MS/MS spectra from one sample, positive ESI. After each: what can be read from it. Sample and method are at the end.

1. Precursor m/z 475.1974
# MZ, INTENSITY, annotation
81.0706, 77, C6H9+
93.0705, 92, C7H9+
95.0498, 81, C6H7O+
95.0862, 94, C7H11+
105.0705, 87, C8H9+
107.0862, 100, C8H11+
109.0653, 75, C7H9O+
119.0859, 74, C9H11+
121.0652, 74, C8H9O+
457.3062, 74, 
Identity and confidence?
Likely formula C25H30O9 ([M+H]+, ion C25H31O9+). (p = 0.85). tR 436 s.

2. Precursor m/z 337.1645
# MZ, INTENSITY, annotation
119.0858, 54, C9H11+
145.1015, 55, C11H13+
189.0913, 53, C12H13O2+
203.1068, 55, C13H15O2+
217.1223, 60, C14H17O2+
231.1008, 55, 
231.1379, 80, C15H19O2+
259.1328, 71, C16H19O3+ loss of C2H6O3
319.1553, 84, C18H23O5+ loss of H2O
337.1659, 100, precursor
Best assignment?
Likely formula C18H24O6 ([M+H]+, ion C18H25O6+). (p = 0.89). tR 478 s.

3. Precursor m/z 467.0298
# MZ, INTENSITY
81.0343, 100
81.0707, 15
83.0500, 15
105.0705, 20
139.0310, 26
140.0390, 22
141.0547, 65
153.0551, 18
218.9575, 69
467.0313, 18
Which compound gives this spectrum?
Small ions: 105.0705 C8H9+, 83.0500 C5H7O+, 81.0707 C6H9+, 81.0343 C5H5O+. No formula scored well. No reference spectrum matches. tR 408 s.

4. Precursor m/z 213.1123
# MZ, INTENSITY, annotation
94.0657, 33, 
95.0498, 22, C6H7O+
107.0860, 34, C8H11+
119.0607, 38, 
149.0962, 44, C10H13O+ loss of CH2O2 + H2O
153.0910, 31, C9H13O2+ loss of C2H4O2
159.0807, 24, C11H11O+ loss of 3 H2O
177.0911, 100, C11H13O2+ loss of 2 H2O
181.0859, 24, C10H13O3+ loss of CH4O
195.1037, 30, 
Which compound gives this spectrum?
Likely formula C11H16O4 ([M+H]+, ion C11H17O4+). (p = 0.87). tR 370 s.

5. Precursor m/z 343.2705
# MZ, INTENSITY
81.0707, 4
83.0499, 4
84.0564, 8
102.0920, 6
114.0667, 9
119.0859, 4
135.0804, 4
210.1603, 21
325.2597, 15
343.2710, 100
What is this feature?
Mass differences fit H2O to 325.2597. Ranked ion formulas (unconfirmed): C17H35N4O3+ 0.88. The first would be C17H34N4O3 as [M+H]+. If C17H35N4O3+: fragments: 325.2597 C17H33N4O2+, 210.1603 C11H20N3O+, 135.0804 C9H11O+, 119.0859 C9H11+, 114.0667 C4H8N3O+, 102.0920 C5H12NO+, 84.0564 C3H6N3+, 83.0499 C5H7O+, 81.0707 C6H9+. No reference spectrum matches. tR 359 s.

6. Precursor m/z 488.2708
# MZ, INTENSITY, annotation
59.0501, 27, C3H7O+
86.0970, 3, 
95.0498, 4, 
102.0918, 5, 
109.0652, 4, 
111.0447, 3, 
117.0550, 100, C5H9O3+
118.0584, 4, 
161.0810, 10, C7H13O4+
488.2711, 6, precursor
Which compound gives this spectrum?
Likely formula C20H38O12 ([M+NH4]+, ion C20H42NO12+). Likely class: Carboxylic acids and derivatives. (p = 0.88). tR 349 s.
Ranked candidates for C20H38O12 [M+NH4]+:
0.46 COC(=O)COCCOCCOCCOCCOCCOCCOCCOCC(=O)OC
0.08 O=C(O)CCOCCOCCOCCOCCOCCOCCOCCOCCC(=O)O
0.46 other

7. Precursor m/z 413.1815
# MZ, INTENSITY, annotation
83.0500, 27, C5H7O+
107.0861, 30, C8H11+
109.0653, 32, C7H9O+
123.0810, 28, 
201.0918, 30, C13H13O2+
201.1123, 29, C10H17O4+
215.1074, 32, C14H15O2+
377.1599, 28, C20H25O7+ loss of 2 H2O
394.2783, 100, 
395.2809, 38, 
Identity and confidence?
Tentative composition C20H29O9+. Another ion of the same compound would help confirm this. (p = 0.72). tR 396 s.

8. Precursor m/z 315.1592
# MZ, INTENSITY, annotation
107.0860, 28, C8H11+
157.1011, 27, C12H13+
227.1072, 29, C15H15O2+ loss of C4H8O2
255.0993, 30, 
255.1401, 34, C17H19O2+ loss of C2H4O2
269.1539, 39, C18H21O2+ loss of CH2O2
272.0312, 41, 
287.0553, 93, 
297.1481, 28, C19H21O3+ loss of H2O
315.1599, 100, precursor
What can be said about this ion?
The ion is C19H23O4+. (p = 1.00). tR 442 s.

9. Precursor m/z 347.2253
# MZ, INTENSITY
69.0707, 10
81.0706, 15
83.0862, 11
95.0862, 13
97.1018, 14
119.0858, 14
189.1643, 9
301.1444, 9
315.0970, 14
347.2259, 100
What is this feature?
Small ions: 119.0858 C9H11+, 97.1018 C7H13+, 95.0862 C7H11+, 83.0862 C6H11+, 81.0706 C6H9+, 69.0707 C5H9+. Ranked ion formulas (unconfirmed): C18H35O4S+ 0.17. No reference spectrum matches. tR 369 s.

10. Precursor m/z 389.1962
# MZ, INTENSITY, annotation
81.0705, 51, C6H9+
105.0704, 52, C8H9+
107.0861, 58, C8H11+
119.0856, 55, C9H11+
241.1210, 54, 
311.1270, 57, 
329.1403, 56, C19H21O5+ loss of C3H8O
343.1908, 55, C21H27O4+ loss of CH2O2
371.1866, 71, C22H27O5+ loss of H2O
389.1972, 100, precursor
What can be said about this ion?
Likely formula C22H28O6 ([M+H]+, ion C22H29O6+). (p = 0.78). tR 462 s.

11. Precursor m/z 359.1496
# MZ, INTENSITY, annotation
69.0707, 67, C5H9+
107.0860, 58, C8H11+
111.0444, 60, C6H7O2+
241.2354, 65, 
253.1242, 56, C17H17O2+
299.1283, 66, C18H19O4+ loss of C2H4O2
299.1648, 64, 
313.1804, 65, 
341.1751, 77, 
359.1499, 100, precursor
Which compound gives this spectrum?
The ion is C20H23O6+. (p = 0.98). tR 481 s.

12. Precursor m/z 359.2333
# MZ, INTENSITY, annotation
99.0446, 22, C5H7O2+
107.0860, 27, C8H11+
133.1014, 30, 
135.0806, 26, C9H11O+
149.0963, 34, C10H13O+
161.0962, 29, C11H13O+
164.1071, 24, C10H14NO+
205.1342, 65, C12H17N2O+
245.1777, 27, C16H23NO+•
359.2364, 100, precursor
Identity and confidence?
Likely formula C21H30N2O3 ([M+H]+, ion C21H31N2O3+). (p = 0.77). tR 361 s.

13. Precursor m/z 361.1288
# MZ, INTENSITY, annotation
95.0861, 63, C7H11+
227.1071, 66, C15H15O2+
241.1227, 69, C16H17O2+
255.1380, 81, C17H19O2+
283.1330, 64, C18H19O3+ loss of CH2O4
297.1487, 58, 
301.1448, 58, 
315.1599, 100, 
343.1550, 99, 
361.1290, 58, precursor
What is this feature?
Tentative composition C19H21O7+. A better scan would help confirm this. (p = 0.76). tR 390 s.

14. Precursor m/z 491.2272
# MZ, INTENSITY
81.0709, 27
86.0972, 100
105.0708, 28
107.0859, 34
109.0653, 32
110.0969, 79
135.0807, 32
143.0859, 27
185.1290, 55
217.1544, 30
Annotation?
Small ions: 143.0859 C11H11+, 110.0969 C7H12N+, 107.0859 C8H11+, 105.0708 C8H9+, 86.0972 C5H12N+, 81.0709 C6H9+. Often a marker: 86.0972 (leucine or isoleucine immonium); isomers are possible. No formula scored well. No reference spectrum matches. tR 443 s.

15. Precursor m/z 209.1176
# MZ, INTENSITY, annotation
93.0706, 24, C7H9+
107.0860, 26, C8H11+
121.0651, 19, C8H9O+ loss of C4H8O2
121.1015, 28, 
135.0807, 22, C9H11O+ loss of C3H6O2
145.1013, 23, C11H13+ loss of CH2O2 + H2O
149.0963, 69, C10H13O+ loss of C2H4O2
163.1119, 39, C11H15O+ loss of CH2O2
191.1068, 43, C12H15O2+ loss of H2O
209.1176, 100, precursor
Annotation?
Tentatively 12-hydroxyjasmonic acid, O=C(O)CC1CCC(=O)C1CC=CCCO or a related isomer (C12H18O4, [M+H-H2O]+). (p = 0.61). tR 408 s.
Ranked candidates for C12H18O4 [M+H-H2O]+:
0.11 12-hydroxyjasmonic acid, O=C(O)CC1CCC(=O)C1CC=CCCO
0.06 4'-hydroxyjasmonic acid, CC(O)C=CCC1C(=O)CCC1CC(=O)O
0.83 other

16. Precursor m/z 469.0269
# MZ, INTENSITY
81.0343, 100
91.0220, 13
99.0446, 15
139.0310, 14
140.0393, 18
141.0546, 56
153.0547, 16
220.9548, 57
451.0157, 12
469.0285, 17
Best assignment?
Mass differences fit H2O to 451.0157. Small ions: 99.0446 C5H7O2+, 81.0343 C5H5O+. No formula scored well. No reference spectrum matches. tR 409 s.

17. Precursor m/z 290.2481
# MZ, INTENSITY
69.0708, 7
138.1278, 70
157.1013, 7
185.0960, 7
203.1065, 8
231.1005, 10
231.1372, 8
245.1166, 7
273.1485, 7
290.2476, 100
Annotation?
Small ions: 138.1278 C9H16N+, 69.0708 C5H9+. Ranked ion formulas (unconfirmed): C19H32NO+ 0.46. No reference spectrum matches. tR 430 s.

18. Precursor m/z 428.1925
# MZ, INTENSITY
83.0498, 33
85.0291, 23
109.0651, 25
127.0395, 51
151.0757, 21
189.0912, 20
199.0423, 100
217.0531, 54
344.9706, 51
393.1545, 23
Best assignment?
Reads as calcium adduct ion (CaC17H35NO7Na+). (p = 0.57). tR 351 s.

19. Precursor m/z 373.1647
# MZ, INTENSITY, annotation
107.0859, 47, C8H11+
109.0653, 41, C7H9O+
119.0858, 38, C9H11+
253.1225, 39, C17H17O2+
256.2269, 49, 
267.1380, 37, C18H19O2+
285.1488, 39, C18H21O3+ loss of C3H4O3
327.1584, 47, 
355.1539, 45, C21H23O5+ loss of H2O
373.1648, 100, precursor
What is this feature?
The ion is C21H25O6+. (p = 1.00). tR 427 s.

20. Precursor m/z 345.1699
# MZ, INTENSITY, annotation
102.0919, 100, 
107.0860, 37, C8H11+
183.1163, 33, 
211.1127, 35, C15H15O+
225.1277, 37, C16H17O+
239.1085, 37, C16H15O2+
253.1235, 33, C17H17O2+ loss of C3H8O3
285.1142, 41, C17H17O4+ loss of C3H8O
299.1291, 47, C18H19O4+ loss of C2H6O
299.1652, 37, C19H23O3+ loss of CH2O2
Identity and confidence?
Likely formula C20H24O5 ([M+H]+, ion C20H25O5+). (p = 0.95). tR 343 s.

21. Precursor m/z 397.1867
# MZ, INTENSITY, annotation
83.0499, 79, C5H7O+
107.0860, 71, C8H11+
109.0654, 64, C7H9O+
133.1015, 61, 
231.1010, 77, 
241.0857, 60, 
273.1126, 71, 
279.2436, 81, 
319.1188, 76, C17H19O6+ loss of C3H10O2
379.2583, 100, 
What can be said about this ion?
Likely formula C20H28O8 ([M+H]+, ion C20H29O8+). (p = 0.88). tR 371 s.

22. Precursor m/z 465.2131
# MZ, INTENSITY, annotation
81.0706, 47, C6H9+
93.0706, 44, C7H9+
109.0653, 43, C7H9O+
121.0651, 50, C8H9O+
133.1015, 45, 
161.0964, 44, C11H13O+
163.0757, 59, C10H11O2+
341.1380, 45, 
447.2066, 52, 
447.2865, 100, 
Identity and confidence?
Likely formula C24H32O9 ([M+H]+, ion C24H33O9+). (p = 0.84). tR 390 s.

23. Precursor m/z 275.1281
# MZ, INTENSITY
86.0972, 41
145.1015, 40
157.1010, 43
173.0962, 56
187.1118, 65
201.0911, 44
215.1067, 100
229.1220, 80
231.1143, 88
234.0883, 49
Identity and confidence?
Mass differences fit C2H4O2 to 215.1067. Small ions: 157.1010 C12H13+, 145.1015 C11H13+, 86.0972 C5H12N+. Often a marker: 86.0972 (leucine or isoleucine immonium); isomers are possible. No formula scored well. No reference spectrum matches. tR 386 s.

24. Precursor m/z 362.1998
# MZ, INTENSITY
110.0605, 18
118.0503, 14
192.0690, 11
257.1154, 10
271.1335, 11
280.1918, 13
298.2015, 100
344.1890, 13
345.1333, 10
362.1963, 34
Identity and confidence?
Mass differences fit H2O to 344.1890. Ranked ion formulas (unconfirmed): C17H32NO5S+ 0.52. The first would be C17H31NO5S as [M+H]+. If C17H32NO5S+: peaks explained: 344.1890 C17H30NO4S+, 298.2015 C16H28NO4+, 280.1918 C16H26NO3+, 192.0690 C7H14NO3S+, 118.0503 C4H8NO3+, 110.0605 C6H8NO+. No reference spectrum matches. tR 362 s.

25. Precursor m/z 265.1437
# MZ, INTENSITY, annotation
149.0599, 50, C9H9O2+
163.0753, 49, C10H11O2+
187.1119, 57, C13H15O+ loss of C2H6O3
191.0702, 59, C11H11O3+ loss of C4H10O
205.0854, 65, 
205.1221, 94, C13H17O2+ loss of C2H4O2
219.1376, 50, C14H19O2+ loss of CH2O2
233.1167, 64, 
247.1326, 59, C15H19O3+ loss of H2O
265.1439, 100, precursor
Identity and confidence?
The ion is C15H21O4+. A better scan would help confirm this. (p = 0.98). tR 423 s.

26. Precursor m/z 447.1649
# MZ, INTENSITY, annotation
83.0503, 69, C5H7O+
93.0709, 63, C7H9+
123.0811, 62, 
124.0765, 59, 
173.0969, 59, C12H13O+
194.1176, 89, 
280.1545, 100, 
387.1898, 79, 
429.1496, 86, 
447.1626, 70, precursor
Which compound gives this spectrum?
Likely formula C23H26O9 ([M+H]+, ion C23H27O9+). (p = 0.82). tR 349 s.

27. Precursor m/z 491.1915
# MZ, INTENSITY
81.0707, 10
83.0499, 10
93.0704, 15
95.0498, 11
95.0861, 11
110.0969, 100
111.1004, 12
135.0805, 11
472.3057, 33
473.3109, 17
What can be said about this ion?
Small ions: 110.0969 C7H12N+, 95.0861 C7H11+, 95.0498 C6H7O+, 93.0704 C7H9+, 83.0499 C5H7O+, 81.0707 C6H9+. No formula scored well. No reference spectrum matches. tR 431 s.

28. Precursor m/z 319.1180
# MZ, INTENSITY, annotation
157.1012, 59, C12H13+
171.1167, 63, C13H15+
199.1121, 65, C14H15O+
213.1272, 64, C15H17O+
227.1427, 58, 
255.1381, 63, 
259.1336, 59, 
273.1486, 100, 
301.1438, 91, 
319.1211, 96, precursor
Best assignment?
Tentative composition C17H19O6+. (p = 0.52). tR 390 s.

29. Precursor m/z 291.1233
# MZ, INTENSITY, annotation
157.1014, 49, C12H13+
171.1170, 55, C13H15+
185.0963, 51, C13H13O+
203.1067, 50, C13H15O2+ loss of C3H4O3
217.1220, 46, C14H17O2+ loss of C2H2O3
231.1005, 67, 
231.1363, 50, 
245.1167, 56, C15H17O3+ loss of CH2O2
245.1536, 51, 
291.1256, 100, precursor
Annotation?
Likely formula C16H18O5 ([M+H]+, ion C16H19O5+). (p = 0.86). tR 404 s.

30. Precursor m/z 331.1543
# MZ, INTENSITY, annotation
109.0653, 19, C7H9O+
165.0914, 19, C10H13O2+
173.0962, 21, C12H13O+
211.1133, 18, C15H15O+
243.0996, 20, 
271.1346, 19, C17H19O3+ loss of C2H4O2
285.1495, 25, C18H21O3+ loss of CH2O2
288.0908, 25, 
299.1028, 100, 
313.1445, 31, C19H21O4+ loss of H2O
What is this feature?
Likely formula C19H22O5 ([M+H]+, ion C19H23O5+). (p = 0.87). tR 345 s.

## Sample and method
Listed for the study as a whole: Synechococcus, environmental samples
Instrument: Q Exactive
Material: marine DOM
Method: Pos mode, MS2
Dataset: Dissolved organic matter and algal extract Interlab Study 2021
Keywords: Marine water, Phytoplankton
Repository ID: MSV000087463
